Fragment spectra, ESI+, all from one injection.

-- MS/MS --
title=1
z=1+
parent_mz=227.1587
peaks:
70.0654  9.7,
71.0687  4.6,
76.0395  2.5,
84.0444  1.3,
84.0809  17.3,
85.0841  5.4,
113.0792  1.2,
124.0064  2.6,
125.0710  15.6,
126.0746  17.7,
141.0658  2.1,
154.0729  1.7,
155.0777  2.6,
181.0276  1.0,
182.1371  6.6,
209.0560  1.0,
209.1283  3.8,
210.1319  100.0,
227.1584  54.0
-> Composition C11H20N3O2+; not identified further. What was isolated is the M+1 isotope of that ion. Retention 1.8 min.

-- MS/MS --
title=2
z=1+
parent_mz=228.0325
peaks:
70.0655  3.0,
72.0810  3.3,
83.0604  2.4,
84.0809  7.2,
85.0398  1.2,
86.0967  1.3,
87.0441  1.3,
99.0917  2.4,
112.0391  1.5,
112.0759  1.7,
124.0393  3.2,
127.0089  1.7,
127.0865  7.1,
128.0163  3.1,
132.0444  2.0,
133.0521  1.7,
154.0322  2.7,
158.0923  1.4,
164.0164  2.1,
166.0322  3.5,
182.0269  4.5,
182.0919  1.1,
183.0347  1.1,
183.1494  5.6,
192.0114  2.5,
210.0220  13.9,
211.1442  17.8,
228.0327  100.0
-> Losses from the precursor: H2O to 210.0220, 2 H2O to 192.0114, CH2O2 to 182.0269, C2H2O3 to 154.0322. By mass alone: 124.0393 C6H6NO2+, 112.0391 C5H6NO2+, 87.0441 C4H7O2+, 70.0655 C4H8N+. No confident formula. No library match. Retention 2.0 min.

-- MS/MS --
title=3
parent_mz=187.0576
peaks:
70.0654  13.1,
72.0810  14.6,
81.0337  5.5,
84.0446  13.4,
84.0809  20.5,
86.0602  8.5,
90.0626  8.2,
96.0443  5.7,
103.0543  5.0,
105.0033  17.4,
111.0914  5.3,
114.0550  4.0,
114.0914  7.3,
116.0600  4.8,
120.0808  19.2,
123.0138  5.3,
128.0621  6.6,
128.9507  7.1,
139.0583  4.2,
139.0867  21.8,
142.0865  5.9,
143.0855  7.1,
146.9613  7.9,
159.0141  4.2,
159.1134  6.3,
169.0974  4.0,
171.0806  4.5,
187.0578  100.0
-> By mass alone: 114.0550 C5H8NO2+, 103.0543 C8H7+, 96.0443 C5H6NO+, 84.0446 C4H6NO+. No confident formula. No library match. Retention 2.4 min.

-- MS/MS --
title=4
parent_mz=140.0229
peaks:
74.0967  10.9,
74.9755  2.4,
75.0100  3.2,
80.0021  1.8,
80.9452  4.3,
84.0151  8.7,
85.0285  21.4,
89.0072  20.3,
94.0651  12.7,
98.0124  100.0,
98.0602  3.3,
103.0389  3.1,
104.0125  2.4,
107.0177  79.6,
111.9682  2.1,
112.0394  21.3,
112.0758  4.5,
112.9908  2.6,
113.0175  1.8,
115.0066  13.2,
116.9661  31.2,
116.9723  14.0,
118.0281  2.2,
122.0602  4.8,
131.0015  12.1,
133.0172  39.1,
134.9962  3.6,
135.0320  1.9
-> Losses from the precursor: C2H2O to 98.0124. No confident formula. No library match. Retention 2.0 min.

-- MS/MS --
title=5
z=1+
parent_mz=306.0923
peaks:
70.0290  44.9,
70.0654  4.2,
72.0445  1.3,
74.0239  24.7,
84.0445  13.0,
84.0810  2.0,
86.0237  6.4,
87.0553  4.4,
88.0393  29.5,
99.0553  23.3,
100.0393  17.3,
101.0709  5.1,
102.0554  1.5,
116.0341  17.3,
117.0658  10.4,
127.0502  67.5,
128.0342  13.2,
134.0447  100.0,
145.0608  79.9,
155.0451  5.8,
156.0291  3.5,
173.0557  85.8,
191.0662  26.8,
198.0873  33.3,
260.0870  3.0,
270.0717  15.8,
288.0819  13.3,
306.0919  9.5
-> Tentative composition C10H16N3O8+. Retention 2.1 min.
Peak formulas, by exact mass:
70.0290: C3H4NO+
70.0654: C4H8N+
74.0239: C2H4NO2+
84.0445: C4H6NO+
86.0237: C3H4NO2+
87.0553: C3H7N2O+
88.0393: C3H6NO2+
99.0553: C4H7N2O+
100.0393: C4H6NO2+
101.0709: C4H9N2O+
116.0341: C4H6NO3+
117.0658: C4H9N2O2+
127.0502: C5H7N2O2+
128.0342: C5H6NO3+
134.0447: C4H8NO4+
145.0608: C5H9N2O3+
155.0451: C6H7N2O3+
173.0557: C6H9N2O4+
191.0662: C6H11N2O5+
198.0873: C8H12N3O3+
270.0717: C10H12N3O6+ (2 H2O lost)
288.0819: C10H14N3O7+ (H2O lost)
306.0919: C10H16N3O8+ precursor

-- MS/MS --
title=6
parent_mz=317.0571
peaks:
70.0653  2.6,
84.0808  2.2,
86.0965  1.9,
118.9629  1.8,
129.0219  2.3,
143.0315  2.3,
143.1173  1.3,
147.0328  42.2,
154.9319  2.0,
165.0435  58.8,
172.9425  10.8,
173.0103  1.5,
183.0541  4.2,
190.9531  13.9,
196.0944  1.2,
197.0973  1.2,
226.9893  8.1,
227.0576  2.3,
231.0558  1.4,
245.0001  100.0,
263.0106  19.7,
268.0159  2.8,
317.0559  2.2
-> Reads as metal adduct ion. Retention 2.3 min.

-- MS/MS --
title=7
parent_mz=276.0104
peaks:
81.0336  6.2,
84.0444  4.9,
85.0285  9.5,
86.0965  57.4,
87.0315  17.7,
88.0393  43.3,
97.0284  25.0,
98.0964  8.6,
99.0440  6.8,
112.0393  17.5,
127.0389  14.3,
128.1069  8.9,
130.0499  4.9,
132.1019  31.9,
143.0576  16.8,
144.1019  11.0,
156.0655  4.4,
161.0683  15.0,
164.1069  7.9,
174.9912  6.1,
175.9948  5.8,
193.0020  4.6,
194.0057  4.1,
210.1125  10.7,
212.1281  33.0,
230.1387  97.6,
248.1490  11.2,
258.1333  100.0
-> By mass alone: 97.0284 C5H5O2+, 88.0393 C3H6NO2+, 85.0285 C4H5O2+, 81.0336 C5H5O+. No confident formula. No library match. Retention 2.5 min.

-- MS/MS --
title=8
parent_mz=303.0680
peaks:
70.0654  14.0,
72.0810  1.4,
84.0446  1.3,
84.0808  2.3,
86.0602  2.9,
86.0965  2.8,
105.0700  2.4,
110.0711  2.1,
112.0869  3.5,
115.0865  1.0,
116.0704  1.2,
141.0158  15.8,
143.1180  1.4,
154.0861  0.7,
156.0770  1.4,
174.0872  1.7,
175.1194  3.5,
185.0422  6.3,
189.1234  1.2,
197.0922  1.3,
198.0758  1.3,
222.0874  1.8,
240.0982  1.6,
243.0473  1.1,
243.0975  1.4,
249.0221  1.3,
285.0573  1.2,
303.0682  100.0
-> Losses from the precursor: C6H10O5 to 141.0158. By mass alone: 116.0704 C5H10NO2+, 112.0869 C5H10N3+, 110.0711 C5H8N3+, 105.0700 C8H9+, 86.0965 C5H12N+, 86.0602 C4H8NO+, 84.0808 C5H10N+, 84.0446 C4H6NO+, 72.0810 C4H10N+, 70.0654 C4H8N+. Ranked ion formulas (unconfirmed): C8H11N6O7+, score 0.14. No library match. Retention 1.9 min.

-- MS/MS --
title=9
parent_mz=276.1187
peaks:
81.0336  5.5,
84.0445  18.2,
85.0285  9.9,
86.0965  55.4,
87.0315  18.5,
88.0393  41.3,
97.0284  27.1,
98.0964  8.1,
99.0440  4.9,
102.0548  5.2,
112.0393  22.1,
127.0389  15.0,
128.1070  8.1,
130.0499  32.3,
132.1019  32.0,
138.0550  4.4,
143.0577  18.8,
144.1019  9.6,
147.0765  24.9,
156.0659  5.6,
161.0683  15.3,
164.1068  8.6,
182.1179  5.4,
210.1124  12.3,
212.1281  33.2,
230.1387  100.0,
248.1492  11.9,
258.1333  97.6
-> Composition C10H18N3O6+; not identified further. Likely class: Carboxylic acids and derivatives. This ion alone may not settle the call. Retention 2.6 min.
Peak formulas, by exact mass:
81.0336: C5H5O+
84.0445: C4H6NO+
85.0285: C4H5O2+
86.0965: C5H12N+
88.0393: C3H6NO2+
97.0284: C5H5O2+
98.0964: C6H12N+
99.0440: C5H7O2+
102.0548: C4H8NO2+
112.0393: C5H6NO2+
127.0389: C6H7O3+
128.1070: C7H14NO+
130.0499: C5H8NO3+
132.1019: C6H14NO2+
138.0550: C7H8NO2+
144.1019: C7H14NO2+
147.0765: C5H11N2O3+
156.0659: C7H10NO3+

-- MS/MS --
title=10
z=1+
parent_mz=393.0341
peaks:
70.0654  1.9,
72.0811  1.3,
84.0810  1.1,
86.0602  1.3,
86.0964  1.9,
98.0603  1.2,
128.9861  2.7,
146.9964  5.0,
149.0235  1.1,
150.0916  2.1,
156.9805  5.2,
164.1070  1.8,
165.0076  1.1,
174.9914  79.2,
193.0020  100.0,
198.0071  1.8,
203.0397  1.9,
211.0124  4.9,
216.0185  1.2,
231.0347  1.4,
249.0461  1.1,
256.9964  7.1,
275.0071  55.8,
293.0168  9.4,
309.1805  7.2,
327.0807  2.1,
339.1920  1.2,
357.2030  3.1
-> Ranked ion formulas (unconfirmed): C11H13N4O10S+, score 0.26. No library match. Retention 2.5 min.

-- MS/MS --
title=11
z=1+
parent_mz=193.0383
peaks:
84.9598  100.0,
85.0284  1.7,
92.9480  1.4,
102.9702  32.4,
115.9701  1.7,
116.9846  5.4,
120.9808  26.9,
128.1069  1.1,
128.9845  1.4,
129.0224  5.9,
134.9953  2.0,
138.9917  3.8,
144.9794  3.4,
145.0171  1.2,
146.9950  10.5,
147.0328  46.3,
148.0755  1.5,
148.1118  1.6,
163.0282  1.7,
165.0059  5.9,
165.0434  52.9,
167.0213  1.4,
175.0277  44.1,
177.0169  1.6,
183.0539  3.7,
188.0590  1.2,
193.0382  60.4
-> Likely calcium adduct ion: CaC5H13O5+. Retention 2.3 min.

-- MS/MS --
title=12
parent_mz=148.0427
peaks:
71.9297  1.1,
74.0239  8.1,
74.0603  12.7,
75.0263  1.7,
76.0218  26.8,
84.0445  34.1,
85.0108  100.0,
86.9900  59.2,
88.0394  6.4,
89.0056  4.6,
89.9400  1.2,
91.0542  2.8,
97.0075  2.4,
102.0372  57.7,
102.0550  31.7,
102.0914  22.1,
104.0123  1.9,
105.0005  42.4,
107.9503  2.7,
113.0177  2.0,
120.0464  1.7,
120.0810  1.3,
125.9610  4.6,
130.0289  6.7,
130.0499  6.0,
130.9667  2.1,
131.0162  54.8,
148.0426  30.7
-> Composition C5H10NO2S+; not identified further. Likely class: Carboxylic acids and derivatives. This scan alone may not settle the call. Retention 1.7 min.
Peak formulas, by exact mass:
74.0239: C2H4NO2+ (C3H6S lost)
74.0603: C3H8NO+ (C2H2OS lost)
76.0218: C2H6NS+ (C3H4O2 lost)
84.0445: C4H6NO+ (CH4OS lost)
85.0108: C4H5S+ (CH5NO2 lost)
86.9900: C3H3OS+ (C2H7NO lost)
88.0394: C3H6NO2+ (C2H4S lost)
89.0056: C3H5OS+ (C2H5NO lost)
102.0372: C4H8NS+ (CH2O2 lost)
102.0550: C4H8NO2+ (CH2S lost)
105.0005: C3H5O2S+ (C2H5N lost)
131.0162: C5H7O2S+ (NH3 lost)
148.0426: C5H10NO2S+ precursor

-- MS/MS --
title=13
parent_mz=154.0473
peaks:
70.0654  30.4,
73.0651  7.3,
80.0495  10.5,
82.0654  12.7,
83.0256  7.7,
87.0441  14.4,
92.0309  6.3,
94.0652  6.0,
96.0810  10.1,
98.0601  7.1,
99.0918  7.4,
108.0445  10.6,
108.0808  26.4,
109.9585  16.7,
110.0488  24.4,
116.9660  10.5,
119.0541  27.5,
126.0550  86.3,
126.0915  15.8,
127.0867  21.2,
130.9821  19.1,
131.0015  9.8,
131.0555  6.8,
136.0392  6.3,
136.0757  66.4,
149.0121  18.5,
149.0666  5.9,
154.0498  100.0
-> C7H8NO3+; most likely C7H7NO3 as [M+H]+. No structure assigned. Retention 2.2 min.

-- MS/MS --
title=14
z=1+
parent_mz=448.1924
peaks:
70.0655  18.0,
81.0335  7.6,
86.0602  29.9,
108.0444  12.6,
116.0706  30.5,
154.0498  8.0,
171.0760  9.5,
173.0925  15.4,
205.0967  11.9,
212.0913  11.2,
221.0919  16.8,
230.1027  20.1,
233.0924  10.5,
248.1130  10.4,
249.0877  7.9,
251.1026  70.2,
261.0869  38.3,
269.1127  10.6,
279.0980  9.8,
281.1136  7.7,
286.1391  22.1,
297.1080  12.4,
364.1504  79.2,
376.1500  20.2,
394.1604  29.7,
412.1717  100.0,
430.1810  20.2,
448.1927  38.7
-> C18H30N3O10+; most likely C18H29N3O10 as [M+H]+. No structure assigned. Likely class: Carboxylic acids and derivatives. Retention 1.9 min.
Peak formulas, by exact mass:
70.0655: C4H8N+
81.0335: C5H5O+
86.0602: C4H8NO+
108.0444: C6H6NO+
116.0706: C5H10NO2+
154.0498: C7H8NO3+
171.0760: C7H11N2O3+
173.0925: C7H13N2O3+
205.0967: C11H13N2O2+
212.0913: C10H14NO4+
221.0919: C11H13N2O3+
230.1027: C10H16NO5+
233.0924: C12H13N2O3+
248.1130: C10H18NO6+
251.1026: C12H15N2O4+
269.1127: C12H17N2O5+
281.1136: C13H17N2O5+
286.1391: C12H20N3O5+
297.1080: C13H17N2O6+
364.1504: C17H22N3O6+ (CH8O4 lost)
376.1500: C18H22N3O6+ (H8O4 lost)
394.1604: C18H24N3O7+ (3 H2O lost)
412.1717: C18H26N3O8+ (2 H2O lost)
430.1810: C18H28N3O9+ (H2O lost)
448.1927: C18H30N3O10+ precursor
Candidates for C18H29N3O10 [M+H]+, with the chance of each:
O=C(CN1CC(O)CC1C(=O)NCC(=O)N1CCCC1C(=O)O)C(O)C(O)C(O)CO (in silico), p=0.20
none of these, p=0.80

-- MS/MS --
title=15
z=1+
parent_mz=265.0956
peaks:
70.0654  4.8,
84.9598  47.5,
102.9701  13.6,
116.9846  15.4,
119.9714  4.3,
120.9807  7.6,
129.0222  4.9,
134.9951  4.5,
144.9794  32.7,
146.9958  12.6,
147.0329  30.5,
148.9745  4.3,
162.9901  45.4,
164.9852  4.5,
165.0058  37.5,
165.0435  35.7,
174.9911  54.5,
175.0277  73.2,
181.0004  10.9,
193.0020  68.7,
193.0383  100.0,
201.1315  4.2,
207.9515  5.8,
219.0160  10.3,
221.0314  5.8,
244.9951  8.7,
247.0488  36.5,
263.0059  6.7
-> Likely calcium adduct ion: CaC9H21O6+. This scan alone may not settle the call. Retention 2.4 min.

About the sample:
Organism or sample type: Ampelomyces
Instrument: Q Exactive
Preparation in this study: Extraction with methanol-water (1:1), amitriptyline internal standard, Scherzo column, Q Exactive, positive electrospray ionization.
Run details: method: Scherzo column, positive ESI, Q Exactive; time: 1 month; material: fungal Filtrate; extract: methanol-water (1:1)
Title: Tomato Endophyte Positive Mode
Tags: Tomato, Endophyte
